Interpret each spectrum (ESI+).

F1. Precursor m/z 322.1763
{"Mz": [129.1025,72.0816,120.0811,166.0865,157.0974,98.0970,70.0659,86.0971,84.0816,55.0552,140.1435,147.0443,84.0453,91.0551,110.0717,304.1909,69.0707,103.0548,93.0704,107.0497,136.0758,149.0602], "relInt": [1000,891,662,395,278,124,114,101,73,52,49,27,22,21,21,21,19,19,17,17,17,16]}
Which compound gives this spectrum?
Tentatively Val-Gly-Phe, CC(C)C(N)C(=O)NCC(=O)NC(Cc1ccccc1)C(=O)O or a related isomer (C16H23N3O4, [M+H]+). CE 27.5.
Structure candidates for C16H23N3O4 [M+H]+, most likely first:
Val-Gly-Phe, CC(C)C(N)C(=O)NCC(=O)NC(Cc1ccccc1)C(=O)O (0.67)
not listed (0.33)
Peak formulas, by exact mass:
55.0552: C4H7+
70.0659: C4H8N+
72.0816: C4H10N+
84.0816: C5H10N+
86.0971: C5H12N+
98.0970: C6H12N+
120.0811: C8H10N+
129.1025: C6H13N2O+
140.1435: C9H18N+
157.0974: C7H13N2O2+
166.0865: C9H12NO2+

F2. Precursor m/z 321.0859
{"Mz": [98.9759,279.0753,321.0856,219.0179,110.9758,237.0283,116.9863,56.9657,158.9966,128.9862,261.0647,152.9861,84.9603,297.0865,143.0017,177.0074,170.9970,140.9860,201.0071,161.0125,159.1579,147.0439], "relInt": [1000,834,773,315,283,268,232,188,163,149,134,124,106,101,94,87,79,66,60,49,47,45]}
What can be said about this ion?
Likely calcium adduct ion: CaC11H21O8+. CE 27.5.

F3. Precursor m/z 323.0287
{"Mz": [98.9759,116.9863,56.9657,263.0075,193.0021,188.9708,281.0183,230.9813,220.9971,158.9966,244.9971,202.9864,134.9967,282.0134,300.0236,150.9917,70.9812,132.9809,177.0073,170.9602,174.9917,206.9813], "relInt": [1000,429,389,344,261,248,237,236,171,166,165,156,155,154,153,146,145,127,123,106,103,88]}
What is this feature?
Likely calcium adduct ion: CaC9H15O10+. CE 27.5.

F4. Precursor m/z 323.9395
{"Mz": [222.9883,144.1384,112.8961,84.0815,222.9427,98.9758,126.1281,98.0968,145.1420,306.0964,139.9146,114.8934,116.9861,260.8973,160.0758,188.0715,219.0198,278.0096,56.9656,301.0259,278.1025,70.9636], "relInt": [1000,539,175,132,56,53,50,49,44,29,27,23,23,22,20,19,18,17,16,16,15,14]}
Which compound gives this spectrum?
Fragments with one fitting formula: 84.0815 C5H10N+. CE 27.5.

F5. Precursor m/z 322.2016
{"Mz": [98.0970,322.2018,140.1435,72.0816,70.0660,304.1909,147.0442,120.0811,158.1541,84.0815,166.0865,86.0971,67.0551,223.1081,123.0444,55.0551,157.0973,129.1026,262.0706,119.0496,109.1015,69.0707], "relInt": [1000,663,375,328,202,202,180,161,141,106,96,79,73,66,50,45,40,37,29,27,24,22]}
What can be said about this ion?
Ion C18H28NO4+, likely [M+H]+ of C18H27NO4; structure open. CE 27.5.
Peak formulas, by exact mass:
55.0551: C4H7+
67.0551: C5H7+
70.0660: C4H8N+
72.0816: C4H10N+
84.0815: C5H10N+
86.0971: C5H12N+
98.0970: C6H12N+
120.0811: C8H10N+
123.0444: C7H7O2+
140.1435: C9H18N+
147.0442: C9H7O2+
158.1541: C9H20NO+
166.0865: C9H12NO2+
304.1909: C18H26NO3+
322.2018: C18H28NO4+ (precursor)

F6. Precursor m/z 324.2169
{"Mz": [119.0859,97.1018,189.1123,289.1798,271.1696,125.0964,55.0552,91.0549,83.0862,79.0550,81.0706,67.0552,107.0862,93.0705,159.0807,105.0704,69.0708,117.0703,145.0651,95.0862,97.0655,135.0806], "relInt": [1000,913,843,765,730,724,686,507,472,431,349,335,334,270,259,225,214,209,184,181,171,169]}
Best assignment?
A weak lead: FA 18:5;O2, C18H26O4, [M+NH4]+. CE 27.5.
Peak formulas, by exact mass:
55.0552: C4H7+
67.0552: C5H7+
69.0708: C5H9+
79.0550: C6H7+
81.0706: C6H9+
83.0862: C6H11+
91.0549: C7H7+
93.0705: C7H9+
95.0862: C7H11+
97.0655: C6H9O+
97.1018: C7H13+
105.0704: C8H9+
107.0862: C8H11+
117.0703: C9H9+
119.0859: C9H11+
125.0964: C8H13O+
135.0806: C9H11O+
145.0651: C10H9O+
159.0807: C11H11O+
189.1123: C9H17O4+
271.1696: C18H23O2+
289.1798: C18H25O3+

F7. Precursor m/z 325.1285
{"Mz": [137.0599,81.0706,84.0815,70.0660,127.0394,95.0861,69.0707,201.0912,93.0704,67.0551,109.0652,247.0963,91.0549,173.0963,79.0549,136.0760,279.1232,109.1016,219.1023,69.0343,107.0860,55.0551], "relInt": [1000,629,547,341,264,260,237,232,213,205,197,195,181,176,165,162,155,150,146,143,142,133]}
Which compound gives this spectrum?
Mass differences fit CH2O2 to 279.1232. Fragments with one fitting formula: 136.0760 C8H10NO+, 127.0394 C6H7O3+, 109.1016 C8H13+, 109.0652 C7H9O+, 107.0860 C8H11+, 95.0861 C7H11+, 93.0704 C7H9+, 91.0549 C7H7+, 84.0815 C5H10N+, 81.0706 C6H9+, 79.0549 C6H7+. Commonly read as 136.0760 (tyrosine immonium), 91.0549 (benzyl or tropylium), 84.0815 (lysine or pipecolate immonium), though other structures fit. CE 27.5.

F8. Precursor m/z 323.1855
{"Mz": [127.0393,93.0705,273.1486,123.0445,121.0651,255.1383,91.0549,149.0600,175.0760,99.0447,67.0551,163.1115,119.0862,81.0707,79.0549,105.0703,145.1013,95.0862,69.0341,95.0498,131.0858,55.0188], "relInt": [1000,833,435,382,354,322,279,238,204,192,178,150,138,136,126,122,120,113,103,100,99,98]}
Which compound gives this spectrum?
Ion C18H27O5+, likely [M+H]+ of C18H26O5; structure open. CE 27.5.
Peak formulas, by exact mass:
55.0188: C3H3O+
67.0551: C5H7+
69.0341: C4H5O+
79.0549: C6H7+
81.0707: C6H9+
91.0549: C7H7+
93.0705: C7H9+
95.0498: C6H7O+
95.0862: C7H11+
99.0447: C5H7O2+
105.0703: C8H9+
119.0862: C9H11+
121.0651: C8H9O+
123.0445: C7H7O2+
127.0393: C6H7O3+
131.0858: C10H11+
145.1013: C11H13+
149.0600: C9H9O2+
163.1115: C11H15O+
175.0760: C11H11O2+
255.1383: C17H19O2+
273.1486: C17H21O3+

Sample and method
Species named by the depositors: Sedum alfredii
Mass spectrometer: Q Exactive
Dataset: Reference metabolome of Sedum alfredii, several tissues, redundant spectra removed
